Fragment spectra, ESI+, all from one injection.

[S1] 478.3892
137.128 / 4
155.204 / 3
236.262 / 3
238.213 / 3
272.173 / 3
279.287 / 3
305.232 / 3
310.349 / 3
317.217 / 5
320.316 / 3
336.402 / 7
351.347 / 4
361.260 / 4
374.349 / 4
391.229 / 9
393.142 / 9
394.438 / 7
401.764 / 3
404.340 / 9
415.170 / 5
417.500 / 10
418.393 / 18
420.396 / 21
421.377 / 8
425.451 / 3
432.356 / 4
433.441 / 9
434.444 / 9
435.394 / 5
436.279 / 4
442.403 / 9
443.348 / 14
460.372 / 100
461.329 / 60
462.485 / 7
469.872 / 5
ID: Best ion formula, uncertain: C29H52NO4+. RT = 4743 s

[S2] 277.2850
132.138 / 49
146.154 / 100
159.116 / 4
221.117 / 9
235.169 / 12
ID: By mass alone: 146.154 C8H20NO+, 132.138 C7H18NO+. RT = 4744 s

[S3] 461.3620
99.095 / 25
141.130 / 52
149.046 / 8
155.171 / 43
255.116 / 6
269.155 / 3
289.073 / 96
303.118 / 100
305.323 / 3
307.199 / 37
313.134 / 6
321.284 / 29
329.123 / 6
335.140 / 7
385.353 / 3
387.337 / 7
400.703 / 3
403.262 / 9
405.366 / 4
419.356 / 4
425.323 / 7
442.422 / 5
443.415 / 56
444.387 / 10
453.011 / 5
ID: Best ion formula, uncertain: C29H49O4+. A better scan would help confirm this. Much of the strong signal is not assigned to this ion. RT = 4749 s

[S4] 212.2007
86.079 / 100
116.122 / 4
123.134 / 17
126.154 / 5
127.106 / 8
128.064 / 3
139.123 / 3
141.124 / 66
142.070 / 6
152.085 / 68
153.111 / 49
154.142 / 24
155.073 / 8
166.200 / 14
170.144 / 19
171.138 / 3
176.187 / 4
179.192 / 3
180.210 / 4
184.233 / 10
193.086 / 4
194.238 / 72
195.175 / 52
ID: Best ion formula, uncertain: C13H26NO+. Much of the strong signal is not assigned to this ion. RT = 4757 s

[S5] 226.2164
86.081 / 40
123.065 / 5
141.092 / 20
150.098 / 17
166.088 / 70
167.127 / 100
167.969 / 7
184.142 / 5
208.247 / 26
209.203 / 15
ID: Best ion formula, uncertain: C14H28NO+. A better scan would help confirm this. Much of the strong signal is not assigned to this ion. RT = 4765 s

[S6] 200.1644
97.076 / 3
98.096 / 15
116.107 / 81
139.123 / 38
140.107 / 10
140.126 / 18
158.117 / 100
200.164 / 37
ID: Ion C11H22NO2+, likely [M+H]+ of C11H21NO2; structure open. RT = 4765 s.
Peaks: 200.164 C11H22NO2+ (precursor) | 158.117 C8H16NO2+ loss of C3H6 | 140.107 C8H14NO+ loss of C3H8O | 116.107 C6H14NO+ loss of C5H8O | 98.096 C6H12N+

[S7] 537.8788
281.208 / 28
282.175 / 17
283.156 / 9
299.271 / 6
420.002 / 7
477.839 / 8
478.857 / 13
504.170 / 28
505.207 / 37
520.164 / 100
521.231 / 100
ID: Reads as inorganic or metal-containing ion. A better scan would help confirm this. RT = 4768 s

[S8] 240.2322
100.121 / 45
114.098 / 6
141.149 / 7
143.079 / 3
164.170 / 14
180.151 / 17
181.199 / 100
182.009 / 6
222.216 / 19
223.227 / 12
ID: Best ion formula, uncertain: C15H30NO+. Much of the strong signal is not assigned to this ion. RT = 4774 s

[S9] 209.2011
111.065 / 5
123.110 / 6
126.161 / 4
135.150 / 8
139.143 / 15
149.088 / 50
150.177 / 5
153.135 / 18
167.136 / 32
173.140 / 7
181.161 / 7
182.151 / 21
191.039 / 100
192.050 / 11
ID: The ion is C13H25N2+. A better scan would help confirm this. Much of the strong signal is not assigned to this ion. RT = 4781 s

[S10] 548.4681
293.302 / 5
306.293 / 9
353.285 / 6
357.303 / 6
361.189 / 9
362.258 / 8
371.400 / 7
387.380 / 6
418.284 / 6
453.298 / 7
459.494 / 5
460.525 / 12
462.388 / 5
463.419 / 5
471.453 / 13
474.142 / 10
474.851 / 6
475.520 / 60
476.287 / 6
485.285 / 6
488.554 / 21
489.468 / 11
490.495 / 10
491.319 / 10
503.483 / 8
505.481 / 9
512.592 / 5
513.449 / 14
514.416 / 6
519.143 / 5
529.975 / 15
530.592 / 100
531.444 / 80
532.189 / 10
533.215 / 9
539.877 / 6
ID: Best ion formula, uncertain: C34H62NO4+. RT = 4784 s

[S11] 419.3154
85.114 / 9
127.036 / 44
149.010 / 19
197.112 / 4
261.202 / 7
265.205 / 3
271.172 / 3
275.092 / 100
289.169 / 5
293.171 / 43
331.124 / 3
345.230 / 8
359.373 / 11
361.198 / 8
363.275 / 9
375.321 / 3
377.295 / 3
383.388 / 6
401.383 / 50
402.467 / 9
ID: Best ion formula, uncertain: C26H43O4+. A better scan would help confirm this. Much of the strong signal is not assigned to this ion. RT = 4787 s

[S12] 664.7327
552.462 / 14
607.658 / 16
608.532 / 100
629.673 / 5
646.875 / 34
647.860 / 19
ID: Reads as inorganic or metal-containing ion. A better scan would help confirm this. RT = 4791 s

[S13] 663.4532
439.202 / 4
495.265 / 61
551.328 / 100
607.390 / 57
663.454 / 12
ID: Likely Tris(2,4-di-tert-butylphenyl)phosphate, CC(C)(C)c1ccc(OP(=O)(Oc2ccc(C(C)(C)C)cc2C(C)(C)C)Oc2ccc(C(C)(C)C)cc2C(C)(C)C)c(C(C)(C)C)c1 or a close isomer (C42H63O4P, [M+H]+). Class: Organic phosphoric acids and derivatives. RT = 4791 s.
Peaks: 663.454 C42H64O4P+ (precursor) | 607.390 C38H56O4P+ loss of C4H8 | 551.328 C34H48O4P+ | 495.265 C30H40O4P+
Chance of each structure for C42H63O4P [M+H]+: 49% Tris(2,4-di-tert-butylphenyl)phosphate, CC(C)(C)c1ccc(OP(=O)(Oc2ccc(C(C)(C)C)cc2C(C)(C)C)Oc2ccc(C(C)(C)C)cc2C(C)(C)C)c(C(C)(C)C)c1 | 4% tris(3,5-ditert-butylphenyl) phosphate, CC(C)(C)c1cc(OP(=O)(Oc2cc(C(C)(C)C)cc(C(C)(C)C)c2)Oc2cc(C(C)(C)C)cc(C(C)(C)C)c2)cc(C(C)(C)C)c1 | 47% none of these

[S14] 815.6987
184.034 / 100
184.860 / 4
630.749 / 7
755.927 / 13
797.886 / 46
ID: Best ion formula, uncertain: C47H96N2O6P+. Much of the strong signal is not assigned to this ion. RT = 4800 s

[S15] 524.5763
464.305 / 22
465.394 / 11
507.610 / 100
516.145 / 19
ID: Best ion formula, uncertain: C35H74NO+. RT = 4802 s

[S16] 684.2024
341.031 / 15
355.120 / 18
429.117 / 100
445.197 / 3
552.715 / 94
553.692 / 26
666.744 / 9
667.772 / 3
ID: Reads as siloxane background ion. A better scan would help confirm this. RT = 4804 s

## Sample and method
Species: Homo sapiens
Instrument: LTQ Orbitrap Velos
Preparation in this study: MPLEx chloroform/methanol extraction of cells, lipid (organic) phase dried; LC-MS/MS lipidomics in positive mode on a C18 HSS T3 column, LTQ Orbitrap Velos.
This injection: method: lipidomics LC-MS/MS, HSST3 column, positive mode; time: 48 h; treatment: icMERS-CoV infection; material: primary lung fibroblasts
Title: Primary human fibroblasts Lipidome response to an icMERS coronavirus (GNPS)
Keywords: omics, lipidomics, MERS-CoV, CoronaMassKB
